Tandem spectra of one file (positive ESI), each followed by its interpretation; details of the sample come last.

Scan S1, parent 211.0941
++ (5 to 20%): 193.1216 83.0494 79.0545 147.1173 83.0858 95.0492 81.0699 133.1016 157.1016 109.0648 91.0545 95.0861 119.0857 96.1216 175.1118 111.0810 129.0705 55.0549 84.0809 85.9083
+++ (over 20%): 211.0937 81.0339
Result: By mass alone: 111.0810 C7H11O+, 95.0861 C7H11+, 83.0858 C6H11+, 83.0494 C5H7O+, 81.0699 C6H9+, 55.0549 C4H7+. Eluted at 3.2 min.

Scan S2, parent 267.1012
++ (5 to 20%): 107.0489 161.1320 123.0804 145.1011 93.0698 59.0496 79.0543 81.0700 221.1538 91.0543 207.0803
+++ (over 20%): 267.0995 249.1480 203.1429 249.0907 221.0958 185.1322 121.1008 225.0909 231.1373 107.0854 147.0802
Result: Mass differences fit H2O to 249.0907, C2H2O to 225.0909, CH2O2 to 221.0958, C2H4O2 to 207.0803. By mass alone: 145.1011 C11H13+, 107.0489 C7H7O+, 93.0698 C7H9+, 91.0543 C7H7+, 81.0700 C6H9+, 79.0543 C6H7+, 59.0496 C3H7O+. Eluted at 3.4 min.

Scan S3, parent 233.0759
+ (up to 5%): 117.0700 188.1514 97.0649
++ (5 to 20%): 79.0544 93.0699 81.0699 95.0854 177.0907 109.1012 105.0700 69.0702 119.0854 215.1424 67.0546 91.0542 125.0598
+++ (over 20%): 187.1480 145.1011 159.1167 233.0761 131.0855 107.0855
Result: By mass alone: 145.1011 C11H13+, 131.0855 C10H11+, 119.0854 C9H11+, 107.0855 C8H11+, 105.0700 C8H9+, 93.0699 C7H9+, 91.0542 C7H7+, 81.0699 C6H9+, 79.0544 C6H7+, 67.0546 C5H7+. Eluted at 3.3 min.

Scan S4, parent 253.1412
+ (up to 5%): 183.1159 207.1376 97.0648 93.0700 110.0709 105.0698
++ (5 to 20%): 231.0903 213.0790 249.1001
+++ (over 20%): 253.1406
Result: By mass alone: 110.0709 C5H8N3+, 97.0648 C6H9O+. Eluted at 3.3 min.

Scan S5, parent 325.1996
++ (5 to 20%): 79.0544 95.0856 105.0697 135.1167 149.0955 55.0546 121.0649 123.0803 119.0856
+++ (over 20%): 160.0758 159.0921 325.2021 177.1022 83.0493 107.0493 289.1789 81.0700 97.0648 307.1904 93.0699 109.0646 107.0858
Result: Best ion formula, uncertain: C18H29O5+. Another ion of the same compound would help confirm this. (p = 0.63). Eluted at 3.4 min.
Annotated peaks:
- 55.0546: C4H7+
- 79.0544: C6H7+
- 81.0700: C6H9+
- 83.0493: C5H7O+
- 93.0699: C7H9+
- 95.0856: C7H11+
- 97.0648: C6H9O+
- 105.0697: C8H9+
- 107.0493: C7H7O+
- 107.0858: C8H11+
- 109.0646: C7H9O+
- 119.0856: C9H11+
- 121.0649: C8H9O+
- 123.0803: C8H11O+
- 135.1167: C10H15+
- 149.0955: C10H13O+
- 289.1789: C18H25O3+ loss of 2 H2O
- 307.1904: C18H27O4+ loss of H2O
- 325.2021: precursor

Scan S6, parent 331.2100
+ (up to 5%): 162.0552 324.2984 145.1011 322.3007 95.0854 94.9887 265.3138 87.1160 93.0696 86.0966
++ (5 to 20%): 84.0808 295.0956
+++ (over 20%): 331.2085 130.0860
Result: By mass alone: 145.1011 C11H13+, 130.0860 C6H12NO2+, 95.0854 C7H11+, 93.0696 C7H9+, 86.0966 C5H12N+, 84.0808 C5H10N+. Eluted at 3.4 min.

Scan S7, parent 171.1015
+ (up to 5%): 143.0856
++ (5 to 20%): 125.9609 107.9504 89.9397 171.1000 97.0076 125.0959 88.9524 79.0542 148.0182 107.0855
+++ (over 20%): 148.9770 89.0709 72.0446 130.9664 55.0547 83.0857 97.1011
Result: Ion formula C9H15O3+; adduct and structure open. Some main peaks are unassigned, so the spectrum may be mixed. Eluted at 3.2 min.

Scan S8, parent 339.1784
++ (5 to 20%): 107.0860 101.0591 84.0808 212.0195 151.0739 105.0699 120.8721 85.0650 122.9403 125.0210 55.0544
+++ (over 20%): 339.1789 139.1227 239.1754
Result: By mass alone: 139.1227 C8H15N2+, 107.0860 C8H11+, 105.0699 C8H9+, 85.0650 C5H9O+, 84.0808 C5H10N+, 55.0544 C4H7+. Eluted at 3.5 min.

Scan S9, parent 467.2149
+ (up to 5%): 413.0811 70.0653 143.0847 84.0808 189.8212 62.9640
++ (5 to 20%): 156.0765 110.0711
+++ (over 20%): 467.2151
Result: [M+Na]+ of C24H32N2O6; best candidate, uncertain: JBIR-94, COc1cc(CCC(=O)NCCCCNC(=O)CCc2ccc(O)c(OC)c2)ccc1O. Class: Phenols. Another ion of the same compound would help confirm this. (p = 0.56). Eluted at 3.4 min.
Annotated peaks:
- 70.0653: C4H8N+
- 84.0808: C5H10N+
- 143.0847: C11H11+
- 467.2151: precursor

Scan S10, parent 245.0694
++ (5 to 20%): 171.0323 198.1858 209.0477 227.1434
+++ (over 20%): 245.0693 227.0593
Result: Mass differences fit H2O to 227.0593, 2 H2O to 209.0477. Eluted at 3.3 min.

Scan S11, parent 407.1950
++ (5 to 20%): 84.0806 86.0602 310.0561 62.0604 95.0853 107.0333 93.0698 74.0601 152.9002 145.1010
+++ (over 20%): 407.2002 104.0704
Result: Formula candidates: C24H27N2O4+ 0.22. By mass alone: 145.1010 C11H13+, 107.0333 C3H7O4+, 104.0704 C4H10NO2+, 95.0853 C7H11+, 93.0698 C7H9+, 86.0602 C4H8NO+, 84.0806 C5H10N+, 74.0601 C3H8NO+, 62.0604 C2H8NO+. Eluted at 3.4 min.

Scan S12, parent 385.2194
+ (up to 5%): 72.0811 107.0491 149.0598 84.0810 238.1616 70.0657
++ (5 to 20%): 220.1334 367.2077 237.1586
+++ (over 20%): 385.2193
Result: By mass alone: 107.0491 C7H7O+, 84.0810 C5H10N+, 72.0811 C4H10N+. Eluted at 3.4 min.

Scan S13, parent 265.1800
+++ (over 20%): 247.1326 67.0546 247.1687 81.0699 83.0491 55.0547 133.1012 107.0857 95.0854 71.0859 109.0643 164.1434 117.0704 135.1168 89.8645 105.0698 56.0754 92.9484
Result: Ion formula C16H25O3+; adduct and structure open. (p = 0.95). Eluted at 3.3 min.
Ranked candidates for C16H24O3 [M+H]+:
- dinor-OPDA, CCC=CCC1C(=O)C=CC1CCCCCC(=O)O (0.15)
- not listed (0.85)
Annotated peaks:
- 55.0547: C4H7+
- 67.0546: C5H7+
- 71.0859: C5H11+
- 81.0699: C6H9+
- 83.0491: C5H7O+
- 95.0854: C7H11+
- 105.0698: C8H9+
- 107.0857: C8H11+
- 109.0643: C7H9O+
- 117.0704: C9H9+
- 133.1012: C10H13+
- 135.1168: C10H15+
- 247.1687: C16H23O2+ loss of H2O

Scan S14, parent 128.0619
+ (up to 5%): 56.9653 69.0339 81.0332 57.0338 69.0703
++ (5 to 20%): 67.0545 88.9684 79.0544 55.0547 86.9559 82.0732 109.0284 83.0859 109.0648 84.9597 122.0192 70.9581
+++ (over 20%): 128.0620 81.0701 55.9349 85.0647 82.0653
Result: No annotation. Eluted at 3.4 min.

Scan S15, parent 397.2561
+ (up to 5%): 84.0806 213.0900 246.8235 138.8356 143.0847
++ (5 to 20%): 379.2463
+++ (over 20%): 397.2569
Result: Mass differences fit H2O to 379.2463. By mass alone: 84.0806 C5H10N+. Eluted at 3.4 min.

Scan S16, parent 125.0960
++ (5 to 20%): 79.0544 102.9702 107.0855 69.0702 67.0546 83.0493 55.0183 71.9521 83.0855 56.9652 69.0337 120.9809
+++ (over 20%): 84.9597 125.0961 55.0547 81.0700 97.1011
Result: C8H13O+; most likely C8H12O as [M+H]+. No structure assigned. (p = 0.78). Eluted at 3.2 min.
Annotated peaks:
- 55.0183: C3H3O+ loss of C5H10
- 55.0547: C4H7+ loss of C4H6O
- 67.0546: C5H7+ loss of C3H6O
- 69.0337: C4H5O+ loss of C4H8
- 69.0702: C5H9+ loss of C3H4O
- 79.0544: C6H7+ loss of C2H6O
- 81.0700: C6H9+ loss of C2H4O
- 83.0493: C5H7O+ loss of C3H6
- 83.0855: C6H11+ loss of C2H2O
- 97.1011: C7H13+ loss of CO
- 107.0855: C8H11+ loss of H2O
- 125.0961: precursor

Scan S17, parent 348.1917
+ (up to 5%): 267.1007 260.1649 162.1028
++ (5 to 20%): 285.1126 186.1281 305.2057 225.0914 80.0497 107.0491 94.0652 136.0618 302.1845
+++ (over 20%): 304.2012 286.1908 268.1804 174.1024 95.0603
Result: Formula candidates: C18H26N3O4+ 0.87. The first would be C18H25N3O4 as [M+H]+. If C18H26N3O4+: fragments: 304.2012 C17H26N3O2+, 286.1908 C17H24N3O+, 268.1804 C17H22N3+, 260.1649 C16H22NO2+, 225.0914 C15H13O2+, 186.1281 C13H16N+, 174.1024 C10H12N3+, 162.1028 C9H12N3+, 107.0491 C7H7O+, 95.0603 C5H7N2+, 94.0652 C6H8N+, 80.0497 C5H6N+. Mass differences fit CO2 to 304.2012. Eluted at 3.3 min.

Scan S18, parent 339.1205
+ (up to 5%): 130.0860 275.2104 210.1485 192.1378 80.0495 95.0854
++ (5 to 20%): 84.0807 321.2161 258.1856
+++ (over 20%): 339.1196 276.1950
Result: By mass alone: 130.0860 C6H12NO2+, 84.0807 C5H10N+. Eluted at 3.3 min.

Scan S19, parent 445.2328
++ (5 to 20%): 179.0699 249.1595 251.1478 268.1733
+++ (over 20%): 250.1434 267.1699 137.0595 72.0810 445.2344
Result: [M+H]+ of C24H32N2O6; best candidate, uncertain: JBIR-94, COc1cc(CCC(=O)NCCCCNC(=O)CCc2ccc(O)c(OC)c2)ccc1O. Class: Phenols. (p = 0.70). Eluted at 3.4 min.
Ranked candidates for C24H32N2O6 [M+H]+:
- JBIR-94, COc1cc(CCC(=O)NCCCCNC(=O)CCc2ccc(O)c(OC)c2)ccc1O (0.70)
- not listed (0.30)
Annotated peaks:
- 72.0810: C4H10N+
- 137.0595: C8H9O2+
- 179.0699: C10H11O3+
- 249.1595: C14H21N2O2+
- 250.1434: C14H20NO3+
- 267.1699: C14H23N2O3+
- 445.2344: precursor

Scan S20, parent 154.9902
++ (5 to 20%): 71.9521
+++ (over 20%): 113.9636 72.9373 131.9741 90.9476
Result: Likely inorganic or metal-containing ion. (p = 0.80). Eluted at 3.3 min.

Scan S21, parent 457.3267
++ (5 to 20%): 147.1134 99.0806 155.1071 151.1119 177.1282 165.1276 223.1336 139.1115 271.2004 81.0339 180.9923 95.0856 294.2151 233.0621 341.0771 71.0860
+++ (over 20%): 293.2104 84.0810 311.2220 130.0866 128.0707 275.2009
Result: Best ion formula, uncertain: C24H45N2O6+. This scan alone may not settle the call. (p = 0.89). Eluted at 3.4 min.
Annotated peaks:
- 71.0860: C5H11+
- 81.0339: C5H5O+
- 84.0810: C5H10N+
- 95.0856: C7H11+
- 99.0806: C6H11O+
- 128.0707: C6H10NO2+
- 130.0866: C6H12NO2+
- 139.1115: C9H15O+
- 147.1134: C6H15N2O2+
- 151.1119: C10H15O+
- 155.1071: C9H15O2+
- 165.1276: C11H17O+
- 177.1282: C12H17O+
- 223.1336: C13H19O3+
- 271.2004: C14H27N2O3+
- 293.2104: C18H29O3+
- 311.2220: C18H31O4+

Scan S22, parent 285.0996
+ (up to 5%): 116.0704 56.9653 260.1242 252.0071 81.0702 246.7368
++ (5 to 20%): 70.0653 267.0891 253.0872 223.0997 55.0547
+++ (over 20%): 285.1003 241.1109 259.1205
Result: Mass differences fit CO2 to 241.1109. By mass alone: 116.0704 C5H10NO2+, 70.0653 C4H8N+, 55.0547 C4H7+. Eluted at 3.4 min.

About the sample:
Species: Mus musculus
Mass spectrometer: Q Exactive
Study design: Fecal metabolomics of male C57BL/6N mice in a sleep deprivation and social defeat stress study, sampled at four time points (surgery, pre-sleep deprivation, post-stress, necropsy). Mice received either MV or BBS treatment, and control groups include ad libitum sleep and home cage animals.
Sleep: ad libitum
Latitude and longitude as deposited: 42.06 N, 87.67 W
Strain: C57BL/6N
Time: post stress
Method: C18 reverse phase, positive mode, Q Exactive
Extract: methanol-water (1:1)
Material: stool
Treatment: BBS (control)
Data set: ONR Primary - Stool
